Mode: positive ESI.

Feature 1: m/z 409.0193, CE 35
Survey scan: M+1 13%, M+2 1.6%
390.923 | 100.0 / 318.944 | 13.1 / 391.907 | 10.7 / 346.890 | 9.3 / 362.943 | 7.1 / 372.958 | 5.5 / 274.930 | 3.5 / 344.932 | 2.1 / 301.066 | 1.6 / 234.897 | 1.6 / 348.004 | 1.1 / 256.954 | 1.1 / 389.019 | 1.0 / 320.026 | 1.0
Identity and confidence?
Likely inorganic or metal-containing ion. (p = 0.80). Observed at 8.8 min.

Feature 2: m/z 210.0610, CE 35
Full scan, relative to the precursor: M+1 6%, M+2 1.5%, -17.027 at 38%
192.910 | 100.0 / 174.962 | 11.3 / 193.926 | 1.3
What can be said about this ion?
Likely inorganic or metal-containing ion. A better scan would help confirm this. (p = 0.78). Observed at 8.9 min.

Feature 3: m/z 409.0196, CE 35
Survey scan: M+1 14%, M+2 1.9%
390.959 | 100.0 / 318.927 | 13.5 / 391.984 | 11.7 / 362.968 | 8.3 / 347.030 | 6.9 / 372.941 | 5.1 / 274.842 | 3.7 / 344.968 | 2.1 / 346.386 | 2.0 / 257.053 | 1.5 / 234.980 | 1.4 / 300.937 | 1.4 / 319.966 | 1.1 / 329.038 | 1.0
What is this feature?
Likely inorganic or metal-containing ion. A better scan would help confirm this. (p = 0.78). Observed at 8.9 min.

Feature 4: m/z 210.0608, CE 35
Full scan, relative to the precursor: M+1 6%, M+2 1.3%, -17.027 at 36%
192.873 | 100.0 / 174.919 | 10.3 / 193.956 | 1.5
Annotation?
Likely inorganic or metal-containing ion. A better scan would help confirm this. (p = 0.78). Observed at 8.8 min.

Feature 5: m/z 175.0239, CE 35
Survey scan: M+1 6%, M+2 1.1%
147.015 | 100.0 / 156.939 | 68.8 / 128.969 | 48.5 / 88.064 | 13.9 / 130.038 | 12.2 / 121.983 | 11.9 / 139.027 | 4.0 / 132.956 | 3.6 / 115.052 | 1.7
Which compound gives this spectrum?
Likely inorganic or metal-containing ion. (p = 0.80). Observed at 8.9 min.

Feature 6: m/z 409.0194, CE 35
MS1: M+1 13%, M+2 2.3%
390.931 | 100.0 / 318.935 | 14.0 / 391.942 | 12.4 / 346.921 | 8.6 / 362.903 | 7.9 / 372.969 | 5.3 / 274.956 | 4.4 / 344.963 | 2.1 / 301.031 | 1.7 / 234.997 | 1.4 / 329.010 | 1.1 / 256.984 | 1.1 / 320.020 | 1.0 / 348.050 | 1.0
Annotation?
Likely inorganic or metal-containing ion. (p = 0.80). Observed at 8.8 min.

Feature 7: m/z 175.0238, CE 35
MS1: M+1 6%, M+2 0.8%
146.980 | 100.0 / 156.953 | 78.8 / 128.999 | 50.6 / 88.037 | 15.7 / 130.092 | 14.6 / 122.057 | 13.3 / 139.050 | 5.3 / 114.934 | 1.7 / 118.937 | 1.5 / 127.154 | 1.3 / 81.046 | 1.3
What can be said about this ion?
Likely inorganic or metal-containing ion. A better scan would help confirm this. (p = 0.78). Observed at 8.8 min.

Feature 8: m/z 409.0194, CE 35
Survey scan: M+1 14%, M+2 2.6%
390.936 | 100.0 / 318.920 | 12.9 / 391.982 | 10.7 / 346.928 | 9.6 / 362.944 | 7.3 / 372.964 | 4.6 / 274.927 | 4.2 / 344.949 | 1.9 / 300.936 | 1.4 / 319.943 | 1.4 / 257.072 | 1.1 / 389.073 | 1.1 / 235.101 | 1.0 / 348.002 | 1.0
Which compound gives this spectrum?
Likely inorganic or metal-containing ion. A better scan would help confirm this. (p = 0.78). Observed at 8.8 min.

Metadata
Listed for the study as a whole: Jatropha curcas, blank sample
MS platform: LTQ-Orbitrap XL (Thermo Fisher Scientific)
Sample metadata: organism: Jatropha curcas; isolate: KDRI2022_SE15_JC0004; tissue: fruit; dev stage: stage 4
Study: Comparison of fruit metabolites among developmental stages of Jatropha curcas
